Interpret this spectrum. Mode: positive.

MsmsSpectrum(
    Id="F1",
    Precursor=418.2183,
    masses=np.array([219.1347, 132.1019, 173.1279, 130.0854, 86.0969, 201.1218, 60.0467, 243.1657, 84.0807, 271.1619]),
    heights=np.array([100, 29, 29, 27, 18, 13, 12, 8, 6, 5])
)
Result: Best ion formula, uncertain: C18H32N3O8+. Elutes at 2.2 min.
Peak formulas, by exact mass: 219.1347: C9H19N2O4+; 173.1279: C8H17N2O2+; 132.1019: C6H14NO2+; 130.0854: C6H12NO2+; 86.0969: C5H12N+; 84.0807: C5H10N+

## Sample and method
Source given for the study: vinegar
Instrument: Agilent 5977B,  TripleTOF5600
Run details: material: commercial vinegar
Data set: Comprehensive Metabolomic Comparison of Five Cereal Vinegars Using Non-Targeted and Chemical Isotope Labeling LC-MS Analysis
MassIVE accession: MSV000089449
